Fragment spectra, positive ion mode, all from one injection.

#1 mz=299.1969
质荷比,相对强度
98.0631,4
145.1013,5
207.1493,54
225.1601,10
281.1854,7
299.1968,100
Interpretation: Ion formula probably C15H27N2O4+. Estimated probability 0.63. Retention time: 2.5 min.
Fragment ions: 145.1013 C11H13+ (C4H14N2O4 lost); 207.1493 C12H19N2O+ (C3H8O3 lost); 225.1601 C12H21N2O2+ (C3H6O2 lost); 281.1854 C15H25N2O3+ (H2O lost); 299.1968 C15H27N2O4+ (precursor)

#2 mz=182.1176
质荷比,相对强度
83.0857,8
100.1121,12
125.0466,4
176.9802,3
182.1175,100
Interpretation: Likely formula C10H15NO2 ([M+H]+, ion C10H16NO2+). Estimated probability 0.90. Retention time: 2.9 min.
Fragment ions: 83.0857 C6H11+ (C4H5NO2 lost); 100.1121 C6H14N+ (C4H2O2 lost); 125.0466 C6H7NO2+•; 182.1175 C10H16NO2+ (precursor)

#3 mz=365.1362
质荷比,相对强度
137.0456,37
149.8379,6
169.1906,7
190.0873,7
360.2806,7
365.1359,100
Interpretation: Ion formula probably C20H22NaO5+. This ion alone may not settle the call. Retention time: 3.2 min.

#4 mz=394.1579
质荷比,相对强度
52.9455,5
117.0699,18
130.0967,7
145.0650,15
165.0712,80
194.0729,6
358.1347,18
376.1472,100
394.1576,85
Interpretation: Likely formula C21H25ClFNO3 ([M+H]+, ion C21H26ClFNO3+). Estimated probability 0.84. Retention time: 3.5 min.
Chance of each structure for C21H25ClFNO3 [M+H]+: Oc1cc(C(O)CCCN2CCC(O)(c3ccc(Cl)cc3)CC2)ccc1F (in silico), p=0.16; OC(CC(O)c1ccc(F)cc1)CN1CCC(O)(c2ccc(Cl)cc2)CC1 (in silico), p=0.03; not listed, p=0.81
Fragment ions: 117.0699 C9H9+; 165.0712 C10H10FO+; 194.0729 C11H13ClN+; 376.1472 C21H24ClFNO2+ (H2O lost); 394.1576 C21H26ClFNO3+ (precursor)

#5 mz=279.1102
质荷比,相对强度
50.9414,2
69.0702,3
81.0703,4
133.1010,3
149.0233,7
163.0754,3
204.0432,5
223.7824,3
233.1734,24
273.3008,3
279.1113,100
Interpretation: Small ions: 81.0703 C6H9+, 69.0702 C5H9+. No confident formula. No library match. Retention time: 3.6 min.

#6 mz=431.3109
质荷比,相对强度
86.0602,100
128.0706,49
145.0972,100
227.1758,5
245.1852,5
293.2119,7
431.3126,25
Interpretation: Tentative formulas, best first: C22H43N2O6+ 0.69. The first would be C22H42N2O6 as [M+H]+. Under C22H43N2O6+: fragments: 245.1852 C12H25N2O3+, 227.1758 C12H23N2O2+, 145.0972 C6H13N2O2+, 128.0706 C6H10NO2+, 86.0602 C4H8NO+. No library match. Retention time: 3.8 min.

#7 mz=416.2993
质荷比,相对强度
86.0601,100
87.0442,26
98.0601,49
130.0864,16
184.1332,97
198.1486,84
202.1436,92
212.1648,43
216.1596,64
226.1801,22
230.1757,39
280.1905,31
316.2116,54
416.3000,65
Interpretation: Ion formula probably C22H42NO6+. This scan alone may not settle the call. Estimated probability 0.56. Retention time: 4.3 min.
Fragment ions: 86.0601 C4H8NO+; 87.0442 C4H7O2+; 98.0601 C5H8NO+; 130.0864 C6H12NO2+; 184.1332 C10H18NO2+; 198.1486 C11H20NO2+; 202.1436 C10H20NO3+; 212.1648 C12H22NO2+; 216.1596 C11H22NO3+; 226.1801 C13H24NO2+ (C9H18O4 lost); 230.1757 C12H24NO3+ (C10H18O3 lost); 316.2116 C16H30NO5+ (C6H12O lost); 416.3000 C22H42NO6+ (precursor)

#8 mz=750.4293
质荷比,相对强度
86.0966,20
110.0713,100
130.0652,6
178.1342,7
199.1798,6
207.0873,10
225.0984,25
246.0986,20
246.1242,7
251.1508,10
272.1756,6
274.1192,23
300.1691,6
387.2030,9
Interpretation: Small ions: 130.0652 C9H8N+, 110.0713 C5H8N3+, 86.0966 C5H12N+. No confident formula. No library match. Retention time: 4.5 min.

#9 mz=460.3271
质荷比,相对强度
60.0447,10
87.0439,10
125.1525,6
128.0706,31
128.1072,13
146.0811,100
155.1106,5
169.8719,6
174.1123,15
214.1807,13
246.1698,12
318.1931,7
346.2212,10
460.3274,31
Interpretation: Ion formula probably C24H46NO7+. This scan alone may not settle the call. Estimated probability 0.84. Retention time: 4.5 min.
Fragment ions: 60.0447 C2H6NO+; 87.0439 C4H7O2+; 128.0706 C6H10NO2+; 128.1072 C7H14NO+; 146.0811 C6H12NO3+; 174.1123 C8H16NO3+; 214.1807 C12H24NO2+; 246.1698 C12H24NO4+; 460.3274 C24H46NO7+ (precursor)

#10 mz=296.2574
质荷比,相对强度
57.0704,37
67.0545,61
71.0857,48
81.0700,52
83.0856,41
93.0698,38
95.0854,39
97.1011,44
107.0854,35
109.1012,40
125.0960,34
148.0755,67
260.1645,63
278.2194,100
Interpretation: Ion formula probably C18H34NO2+. Estimated probability 0.71. Retention time: 4.8 min.
Fragment ions: 57.0704 C4H9+; 67.0545 C5H7+; 71.0857 C5H11+; 81.0700 C6H9+; 83.0856 C6H11+; 93.0698 C7H9+; 95.0854 C7H11+; 97.1011 C7H13+ (C11H21NO2 lost); 107.0854 C8H11+ (C10H23NO2 lost); 109.1012 C8H13+ (C10H21NO2 lost); 125.0960 C8H13O+ (C10H21NO lost)

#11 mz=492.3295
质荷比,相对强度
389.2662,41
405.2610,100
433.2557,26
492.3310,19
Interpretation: Neutral losses: C3H9N to 433.2557. Tentative formulas, best first: C26H47NNaO6+ 0.11. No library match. Retention time: 4.8 min.

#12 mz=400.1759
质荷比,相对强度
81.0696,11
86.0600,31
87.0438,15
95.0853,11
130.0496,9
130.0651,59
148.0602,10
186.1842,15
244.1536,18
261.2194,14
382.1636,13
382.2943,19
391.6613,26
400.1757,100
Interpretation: Small ions: 130.0651 C9H8N+, 130.0496 C5H8NO3+, 95.0853 C7H11+, 87.0438 C4H7O2+, 86.0600 C4H8NO+, 81.0696 C6H9+. No confident formula. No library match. Retention time: 5.0 min.

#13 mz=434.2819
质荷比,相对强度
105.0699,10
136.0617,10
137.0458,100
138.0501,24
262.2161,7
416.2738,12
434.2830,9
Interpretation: Small ions: 137.0458 C5H5N4O+, 136.0617 C5H6N5+, 105.0699 C8H9+. No confident formula. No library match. Retention time: 5.2 min.

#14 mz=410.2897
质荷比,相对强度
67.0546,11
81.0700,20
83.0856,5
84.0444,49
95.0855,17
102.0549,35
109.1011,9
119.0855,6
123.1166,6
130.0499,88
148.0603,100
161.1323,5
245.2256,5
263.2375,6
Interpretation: Likely formula C23H39NO5 ([M+H]+, ion C23H40NO5+). Estimated probability 0.97. Retention time: 5.8 min.
Fragment ions: 67.0546 C5H7+; 81.0700 C6H9+; 83.0856 C6H11+; 84.0444 C4H6NO+; 95.0855 C7H11+; 102.0549 C4H8NO2+; 109.1011 C8H13+; 119.0855 C9H11+; 123.1166 C9H15+; 130.0499 C5H8NO3+; 148.0603 C5H10NO4+; 161.1323 C12H17+; 245.2256 C18H29+ (C5H11NO5 lost); 263.2375 C18H31O+ (C5H9NO4 lost)

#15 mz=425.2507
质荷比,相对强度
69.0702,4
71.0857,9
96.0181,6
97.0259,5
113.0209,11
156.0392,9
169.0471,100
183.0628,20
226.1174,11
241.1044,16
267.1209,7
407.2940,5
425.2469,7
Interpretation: Ion formula probably C21H38NaO7+. This ion alone may not settle the call. Estimated probability 0.50. Retention time: 5.9 min.
Fragment ions: 69.0702 C5H9+; 71.0857 C5H11+; 97.0259 C3H6NaO2+; 113.0209 C3H6NaO3+; 169.0471 C6H10NaO4+; 183.0628 C7H12NaO4+; 241.1044 C10H18NaO5+ (C11H20O2 lost); 267.1209 C12H20NaO5+ (C9H18O2 lost); 425.2469 C21H38NaO7+ (precursor)

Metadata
Source given for the study: environmental samples
Instrument: Q Exactive
Method: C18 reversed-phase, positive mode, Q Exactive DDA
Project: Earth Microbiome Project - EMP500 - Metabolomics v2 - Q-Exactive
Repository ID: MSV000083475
